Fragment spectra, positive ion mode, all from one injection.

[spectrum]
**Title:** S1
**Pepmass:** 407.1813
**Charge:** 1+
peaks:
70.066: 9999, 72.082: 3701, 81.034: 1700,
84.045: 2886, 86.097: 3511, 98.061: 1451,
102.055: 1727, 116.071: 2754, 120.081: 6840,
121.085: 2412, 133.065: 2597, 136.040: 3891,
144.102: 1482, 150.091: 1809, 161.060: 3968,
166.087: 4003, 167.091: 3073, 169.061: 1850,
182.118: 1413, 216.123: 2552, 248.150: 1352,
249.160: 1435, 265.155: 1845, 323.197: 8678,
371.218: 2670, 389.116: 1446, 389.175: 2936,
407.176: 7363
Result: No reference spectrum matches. Ranked ion formulas (unconfirmed): C20H27N2O7+, score 0.46. Small ions: 169.061 C7H9N2O3+, 144.102 C7H14NO2+, 120.081 C8H10N+, 116.071 C5H10NO2+, 102.055 C4H8NO2+, 98.061 C5H8NO+, 86.097 C5H12N+, 84.045 C4H6NO+, 81.034 C5H5O+, 72.082 C4H10N+, 70.066 C4H8N+. Often a marker: 120.081 (phenylalanine immonium), 86.097 (leucine or isoleucine immonium), 84.045 (glutamate or glutamine fragment); isomers are possible. tR 7.9 min.

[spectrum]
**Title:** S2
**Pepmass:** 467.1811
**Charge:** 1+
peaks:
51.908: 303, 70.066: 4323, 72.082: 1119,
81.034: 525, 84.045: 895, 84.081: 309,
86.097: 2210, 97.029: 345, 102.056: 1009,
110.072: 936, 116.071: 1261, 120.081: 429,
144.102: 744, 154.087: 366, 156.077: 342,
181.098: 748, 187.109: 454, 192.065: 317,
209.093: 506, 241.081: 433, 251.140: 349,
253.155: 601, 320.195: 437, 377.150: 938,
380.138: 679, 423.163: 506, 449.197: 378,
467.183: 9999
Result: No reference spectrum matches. No formula scored well. Small ions: 154.087 C8H12NO2+, 120.081 C8H10N+, 116.071 C5H10NO2+, 110.072 C5H8N3+, 102.056 C4H8NO2+, 97.029 C5H5O2+, 86.097 C5H12N+, 84.081 C5H10N+, 84.045 C4H6NO+, 81.034 C5H5O+, 72.082 C4H10N+, 70.066 C4H8N+. Often a marker: 110.072 (histidine immonium), 86.097 (leucine or isoleucine immonium), 84.045 (glutamate or glutamine fragment); isomers are possible. tR 7.9 min.

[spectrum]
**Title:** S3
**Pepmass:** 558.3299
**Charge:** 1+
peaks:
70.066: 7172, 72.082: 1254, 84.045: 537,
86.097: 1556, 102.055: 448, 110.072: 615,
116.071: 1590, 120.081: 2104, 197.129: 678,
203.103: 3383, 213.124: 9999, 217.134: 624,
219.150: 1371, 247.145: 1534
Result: Ion formula probably C29H44N5O6+. This spectrum alone may not be enough to confirm it. (p = 0.55). tR 7.9 min.
Fragment ions: 247.145 C14H19N2O2+; 219.150 C13H19N2O+; 217.134 C13H17N2O+; 213.124 C10H17N2O3+; 203.103 C8H15N2O4+; 197.129 C10H17N2O2+; 120.081 C8H10N+; 116.071 C5H10NO2+; 110.072 C5H8N3+; 102.055 C4H8NO2+; 86.097 C5H12N+; 84.045 C4H6NO+; 72.082 C4H10N+; 70.066 C4H8N+

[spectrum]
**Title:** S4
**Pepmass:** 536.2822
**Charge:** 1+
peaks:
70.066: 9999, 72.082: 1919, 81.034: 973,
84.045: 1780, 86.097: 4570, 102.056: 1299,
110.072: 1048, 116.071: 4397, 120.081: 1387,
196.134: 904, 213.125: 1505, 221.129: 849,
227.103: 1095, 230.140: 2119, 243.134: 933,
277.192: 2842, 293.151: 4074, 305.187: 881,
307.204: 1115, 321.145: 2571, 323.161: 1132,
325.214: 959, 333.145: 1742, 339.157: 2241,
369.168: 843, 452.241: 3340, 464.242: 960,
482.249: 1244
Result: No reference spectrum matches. No formula scored well. Small ions: 120.081 C8H10N+, 116.071 C5H10NO2+, 110.072 C5H8N3+, 102.056 C4H8NO2+, 86.097 C5H12N+, 84.045 C4H6NO+, 81.034 C5H5O+, 72.082 C4H10N+, 70.066 C4H8N+. Often a marker: 86.097 (leucine or isoleucine immonium), 84.045 (glutamate or glutamine fragment), 70.066 (proline immonium); isomers are possible. tR 7.9 min.

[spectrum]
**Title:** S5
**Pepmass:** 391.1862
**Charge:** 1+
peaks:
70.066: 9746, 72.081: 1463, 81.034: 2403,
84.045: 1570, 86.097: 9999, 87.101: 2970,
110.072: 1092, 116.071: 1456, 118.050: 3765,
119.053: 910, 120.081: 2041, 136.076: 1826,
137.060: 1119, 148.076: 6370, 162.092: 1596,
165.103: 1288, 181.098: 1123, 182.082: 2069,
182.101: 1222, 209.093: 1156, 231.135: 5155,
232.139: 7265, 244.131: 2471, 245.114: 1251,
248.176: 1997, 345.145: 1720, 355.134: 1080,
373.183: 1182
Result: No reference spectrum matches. No formula scored well. Small ions: 165.103 C9H13N2O+, 120.081 C8H10N+, 118.050 C4H8NO3+, 116.071 C5H10NO2+, 110.072 C5H8N3+, 86.097 C5H12N+, 84.045 C4H6NO+, 81.034 C5H5O+, 72.081 C4H10N+, 70.066 C4H8N+. Often a marker: 120.081 (phenylalanine immonium), 86.097 (leucine or isoleucine immonium), 84.045 (glutamate or glutamine fragment); isomers are possible. tR 7.9 min.

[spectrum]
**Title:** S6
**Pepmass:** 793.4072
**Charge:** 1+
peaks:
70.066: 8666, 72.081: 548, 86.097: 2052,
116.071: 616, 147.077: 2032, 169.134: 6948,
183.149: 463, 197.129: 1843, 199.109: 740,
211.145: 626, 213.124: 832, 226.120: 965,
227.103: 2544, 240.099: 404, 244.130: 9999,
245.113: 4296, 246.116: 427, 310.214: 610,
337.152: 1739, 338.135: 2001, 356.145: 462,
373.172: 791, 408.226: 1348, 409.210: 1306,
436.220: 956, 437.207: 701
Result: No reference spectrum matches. No formula scored well. Small ions: 169.134 C9H17N2O+, 147.077 C5H11N2O3+, 116.071 C5H10NO2+, 86.097 C5H12N+, 72.081 C4H10N+, 70.066 C4H8N+. Often a marker: 86.097 (leucine or isoleucine immonium), 70.066 (proline immonium); isomers are possible. tR 7.9 min.

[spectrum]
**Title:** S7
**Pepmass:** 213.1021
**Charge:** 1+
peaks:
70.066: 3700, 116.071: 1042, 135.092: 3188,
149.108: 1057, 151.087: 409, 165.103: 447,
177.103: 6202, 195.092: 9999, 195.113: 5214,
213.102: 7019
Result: C13H13N2O+; most likely C13H12N2O as [M+H]+. No structure assigned. tR 7.9 min.

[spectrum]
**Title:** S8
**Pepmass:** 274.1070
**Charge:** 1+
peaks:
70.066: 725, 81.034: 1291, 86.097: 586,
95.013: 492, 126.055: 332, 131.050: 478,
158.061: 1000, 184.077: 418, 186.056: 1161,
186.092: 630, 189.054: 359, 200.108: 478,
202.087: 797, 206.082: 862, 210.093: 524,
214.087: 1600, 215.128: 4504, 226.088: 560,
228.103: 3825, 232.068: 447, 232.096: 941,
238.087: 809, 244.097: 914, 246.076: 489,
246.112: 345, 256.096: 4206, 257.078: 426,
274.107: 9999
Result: Composition C15H16NO4+; not identified further. (p = 1.00). tR 7.9 min.
Fragment ions: 274.107 C15H16NO4+ precursor; 244.097 C14H14NO3+ (loss of CH2O); 238.087 C15H12NO2+ (loss of 2 H2O); 228.103 C14H14NO2+ (loss of CH2O2); 226.088 C14H12NO2+ (loss of CH4O2); 214.087 C13H12NO2+ (loss of C2H4O2); 210.093 C14H12NO+ (loss of CH2O2 + H2O); 206.082 C11H12NO3+ (loss of C4H4O); 202.087 C12H12NO2+ (loss of C3H4O2); 200.108 C13H14NO+ (loss of C2H2O3); 186.092 C12H12NO+ (loss of C3H4O3); 186.056 C11H8NO2+ (loss of C4H8O2); 184.077 C12H10NO+ (loss of C3H6O3); 158.061 C10H8NO+ (loss of C5H8O3); 131.050 C9H7O+ (loss of C6H9NO3); 126.055 C6H8NO2+ (loss of C9H8O2); 95.013 C5H3O2+ (loss of C10H13NO2); 81.034 C5H5O+ (loss of C10H11NO3); 70.066 C4H8N+

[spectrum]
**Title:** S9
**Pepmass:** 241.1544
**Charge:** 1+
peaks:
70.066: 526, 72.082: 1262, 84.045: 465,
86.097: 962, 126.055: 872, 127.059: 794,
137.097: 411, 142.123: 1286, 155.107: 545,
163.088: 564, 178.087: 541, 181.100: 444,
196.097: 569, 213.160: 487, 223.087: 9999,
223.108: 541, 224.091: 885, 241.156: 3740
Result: Ion formula probably C12H21N2O3+. tR 7.9 min.

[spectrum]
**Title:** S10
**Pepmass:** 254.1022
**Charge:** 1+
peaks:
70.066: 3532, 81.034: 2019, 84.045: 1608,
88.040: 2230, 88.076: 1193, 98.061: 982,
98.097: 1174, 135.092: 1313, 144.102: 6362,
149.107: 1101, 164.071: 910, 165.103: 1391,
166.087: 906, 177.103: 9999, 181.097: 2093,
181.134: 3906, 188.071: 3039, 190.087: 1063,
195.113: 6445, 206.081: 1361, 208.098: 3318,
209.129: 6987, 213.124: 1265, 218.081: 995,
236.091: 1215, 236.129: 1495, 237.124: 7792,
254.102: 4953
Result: Composition C12H16NO5+; not identified further. A better scan would help confirm this. Much of the strong signal is not assigned to this ion. tR 7.9 min.

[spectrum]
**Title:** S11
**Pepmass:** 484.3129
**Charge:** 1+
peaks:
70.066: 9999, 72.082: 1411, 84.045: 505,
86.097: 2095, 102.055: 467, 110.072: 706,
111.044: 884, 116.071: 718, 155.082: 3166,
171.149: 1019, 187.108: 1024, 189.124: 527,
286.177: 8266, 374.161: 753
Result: C23H42N5O6+; most likely C23H41N5O6 as [M+H]+. No structure assigned. (p = 0.80). tR 7.9 min.
Fragment ions: 286.177 C13H24N3O4+ (loss of C10H18N2O2); 189.124 C8H17N2O3+; 187.108 C8H15N2O3+; 171.149 C9H19N2O+; 155.082 C7H11N2O2+; 116.071 C5H10NO2+; 111.044 C6H7O2+; 110.072 C5H8N3+; 102.055 C4H8NO2+; 86.097 C5H12N+; 84.045 C4H6NO+; 72.082 C4H10N+; 70.066 C4H8N+

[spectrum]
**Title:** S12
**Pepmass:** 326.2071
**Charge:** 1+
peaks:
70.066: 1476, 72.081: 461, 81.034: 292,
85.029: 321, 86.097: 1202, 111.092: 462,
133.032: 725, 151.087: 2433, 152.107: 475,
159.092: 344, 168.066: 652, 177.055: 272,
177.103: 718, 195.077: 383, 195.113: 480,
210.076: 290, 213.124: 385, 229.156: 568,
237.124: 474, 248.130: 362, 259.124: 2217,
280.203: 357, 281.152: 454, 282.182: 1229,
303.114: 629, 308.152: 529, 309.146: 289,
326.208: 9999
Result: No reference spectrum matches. No formula scored well. Precursor loses CH2O2 to 280.203. Small ions: 168.066 C8H10NO3+, 152.107 C9H14NO+, 111.092 C6H11N2+, 86.097 C5H12N+, 85.029 C4H5O2+, 81.034 C5H5O+, 72.081 C4H10N+, 70.066 C4H8N+. Often a marker: 86.097 (leucine or isoleucine immonium), 70.066 (proline immonium); isomers are possible. tR 7.9 min.

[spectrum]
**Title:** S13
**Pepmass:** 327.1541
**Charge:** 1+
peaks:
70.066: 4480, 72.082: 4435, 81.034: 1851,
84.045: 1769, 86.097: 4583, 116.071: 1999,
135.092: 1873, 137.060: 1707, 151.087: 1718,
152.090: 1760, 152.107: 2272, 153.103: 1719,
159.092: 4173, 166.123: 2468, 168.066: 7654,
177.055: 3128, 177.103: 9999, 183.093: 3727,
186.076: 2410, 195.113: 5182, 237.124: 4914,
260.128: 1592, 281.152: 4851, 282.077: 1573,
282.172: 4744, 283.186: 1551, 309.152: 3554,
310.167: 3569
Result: Ion formula probably C15H23N2O6+. (p = 0.89). tR 7.9 min.
Fragment ions: 237.124 C12H17N2O3+ (loss of C3H6O3); 195.113 C10H15N2O2+ (loss of C5H8O4); 183.093 C12H11N2+ (loss of C3H12O6); 177.103 C10H13N2O+ (loss of C5H10O5); 177.055 C10H9O3+ (loss of C5H14N2O3); 168.066 C8H10NO3+ (loss of C7H13NO3); 166.123 C10H16NO+ (loss of C5H7NO5); 159.092 C10H11N2+ (loss of C5H12O6); 153.103 C8H13N2O+ (loss of C7H10O5); 152.107 C9H14NO+ (loss of C6H9NO5); 151.087 C8H11N2O+ (loss of C7H12O5); 137.060 C8H9O2+ (loss of C7H14N2O4); 135.092 C8H11N2+ (loss of C7H12O6); 116.071 C5H10NO2+; 86.097 C5H12N+; 84.045 C4H6NO+; 81.034 C5H5O+; 72.082 C4H10N+; 70.066 C4H8N+

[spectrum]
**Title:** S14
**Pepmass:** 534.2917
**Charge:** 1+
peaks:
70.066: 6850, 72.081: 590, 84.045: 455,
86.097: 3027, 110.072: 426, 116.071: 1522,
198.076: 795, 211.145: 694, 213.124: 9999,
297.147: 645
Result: Ion formula probably C26H40N5O7+. (p = 0.60). tR 7.9 min.
Fragment ions: 297.147 C14H21N2O5+; 213.124 C10H17N2O3+; 211.145 C11H19N2O2+; 116.071 C5H10NO2+; 110.072 C5H8N3+; 86.097 C5H12N+; 84.045 C4H6NO+; 72.081 C4H10N+; 70.066 C4H8N+

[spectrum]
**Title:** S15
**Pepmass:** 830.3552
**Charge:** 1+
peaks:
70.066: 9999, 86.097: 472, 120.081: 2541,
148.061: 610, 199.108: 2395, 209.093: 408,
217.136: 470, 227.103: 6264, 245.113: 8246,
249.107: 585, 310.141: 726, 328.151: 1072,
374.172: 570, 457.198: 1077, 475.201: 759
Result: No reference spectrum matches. No formula scored well. Small ions: 120.081 C8H10N+, 70.066 C4H8N+. Often a marker: 120.081 (phenylalanine immonium), 70.066 (proline immonium); isomers are possible. tR 7.9 min.

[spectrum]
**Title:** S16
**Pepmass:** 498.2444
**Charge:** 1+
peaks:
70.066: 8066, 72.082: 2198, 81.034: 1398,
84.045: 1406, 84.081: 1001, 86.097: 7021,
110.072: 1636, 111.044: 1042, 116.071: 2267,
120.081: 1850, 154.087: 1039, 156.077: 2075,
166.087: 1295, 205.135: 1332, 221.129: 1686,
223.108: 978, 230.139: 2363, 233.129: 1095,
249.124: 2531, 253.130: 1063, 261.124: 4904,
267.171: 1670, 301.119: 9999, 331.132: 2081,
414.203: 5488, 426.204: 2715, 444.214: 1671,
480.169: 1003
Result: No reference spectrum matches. No formula scored well. Small ions: 156.077 C6H10N3O2+, 154.087 C8H12NO2+, 120.081 C8H10N+, 116.071 C5H10NO2+, 111.044 C6H7O2+, 110.072 C5H8N3+, 86.097 C5H12N+, 84.081 C5H10N+, 84.045 C4H6NO+, 81.034 C5H5O+, 72.082 C4H10N+, 70.066 C4H8N+. Often a marker: 120.081 (phenylalanine immonium), 110.072 (histidine immonium), 86.097 (leucine or isoleucine immonium); isomers are possible. tR 7.9 min.

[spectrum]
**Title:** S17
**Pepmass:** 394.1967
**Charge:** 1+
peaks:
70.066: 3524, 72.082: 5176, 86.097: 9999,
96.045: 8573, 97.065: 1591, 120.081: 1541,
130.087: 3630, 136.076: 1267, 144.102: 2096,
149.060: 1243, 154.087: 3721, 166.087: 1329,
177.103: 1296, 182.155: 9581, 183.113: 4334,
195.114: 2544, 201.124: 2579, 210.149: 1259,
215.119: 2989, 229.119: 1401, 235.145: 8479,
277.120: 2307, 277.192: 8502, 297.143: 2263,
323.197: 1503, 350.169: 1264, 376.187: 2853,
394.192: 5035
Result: [M+H]+ of C19H27N3O6; probably Glu-Val-Phe, CC(C)C(NC(=O)C(N)CCC(=O)O)C(=O)NC(Cc1ccccc1)C(=O)O or a near isomer. (p = 0.76). tR 7.9 min.
Fragment ions: 376.187 C19H26N3O5+ (loss of H2O); 323.197 C17H27N2O4+ (loss of C2HNO2); 277.192 C16H25N2O2+ (loss of C3H3NO4); 277.120 C14H17N2O4+ (loss of C5H11NO2); 235.145 C13H19N2O2+ (loss of C6H9NO4); 229.119 C10H17N2O4+ (loss of C9H11NO2); 215.119 C13H15N2O+ (loss of C6H13NO5); 210.149 C12H20NO2+ (loss of C7H8N2O4); 201.124 C9H17N2O3+ (loss of C10H11NO3); 195.114 C10H15N2O2+ (loss of C9H13NO4); 183.113 C9H15N2O2+; 182.155 C11H20NO+; 177.103 C10H13N2O+; 166.087 C9H12NO2+; 154.087 C8H12NO2+; 149.060 C9H9O2+; 144.102 C7H14NO2+; 136.076 C8H10NO+; 130.087 C6H12NO2+; 120.081 C8H10N+; 97.065 C6H9O+; 96.045 C5H6NO+; 86.097 C5H12N+; 72.082 C4H10N+; 70.066 C4H8N+

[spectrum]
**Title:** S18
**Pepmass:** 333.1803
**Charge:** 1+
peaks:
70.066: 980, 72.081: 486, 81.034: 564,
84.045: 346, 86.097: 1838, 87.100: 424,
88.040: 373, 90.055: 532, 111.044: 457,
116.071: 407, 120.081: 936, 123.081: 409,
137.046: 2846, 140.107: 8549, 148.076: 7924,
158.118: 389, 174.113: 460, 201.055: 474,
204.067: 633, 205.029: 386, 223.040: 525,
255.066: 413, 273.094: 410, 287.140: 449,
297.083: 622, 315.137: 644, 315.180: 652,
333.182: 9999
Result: Ion formula probably C18H25N2O4+. Another ion of the same compound would help confirm this. (p = 0.71). tR 7.9 min.
Fragment ions: 333.182 C18H25N2O4+ precursor; 287.140 C16H19N2O3+ (loss of C2H6O); 204.067 C11H10NO3+ (loss of C7H15NO); 201.055 C12H9O3+ (loss of C6H16N2O); 174.113 C8H16NO3+ (loss of C10H9NO); 158.118 C8H16NO2+ (loss of C10H9NO2); 148.076 C9H10NO+ (loss of C9H15NO3); 140.107 C8H14NO+ (loss of C10H11NO3); 123.081 C8H11O+; 120.081 C8H10N+; 116.071 C5H10NO2+; 111.044 C6H7O2+; 90.055 C3H8NO2+; 88.040 C3H6NO2+; 86.097 C5H12N+; 84.045 C4H6NO+; 81.034 C5H5O+; 72.081 C4H10N+; 70.066 C4H8N+

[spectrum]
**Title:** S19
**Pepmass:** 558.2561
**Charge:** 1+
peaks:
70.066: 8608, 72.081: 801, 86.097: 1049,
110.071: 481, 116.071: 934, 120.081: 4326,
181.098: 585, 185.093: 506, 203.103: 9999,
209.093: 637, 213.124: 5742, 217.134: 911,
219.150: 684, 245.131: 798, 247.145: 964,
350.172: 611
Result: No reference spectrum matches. No formula scored well. Small ions: 120.081 C8H10N+, 116.071 C5H10NO2+, 86.097 C5H12N+, 72.081 C4H10N+, 70.066 C4H8N+. Often a marker: 120.081 (phenylalanine immonium), 70.066 (proline immonium); isomers are possible. tR 7.9 min.

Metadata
Source given for the study: cereal vinegar sediment (food)
Mass spectrometer: Q Exactive HF-X
Study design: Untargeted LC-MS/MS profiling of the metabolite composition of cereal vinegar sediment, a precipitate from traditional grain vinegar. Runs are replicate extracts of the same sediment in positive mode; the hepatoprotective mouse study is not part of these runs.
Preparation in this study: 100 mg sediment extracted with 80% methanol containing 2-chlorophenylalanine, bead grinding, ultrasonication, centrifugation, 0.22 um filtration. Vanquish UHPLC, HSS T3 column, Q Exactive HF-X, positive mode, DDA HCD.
Extract: 80% methanol
Material: cereal vinegar sediment
Method: positive mode, HSS T3, Q Exactive HF-X
Dataset: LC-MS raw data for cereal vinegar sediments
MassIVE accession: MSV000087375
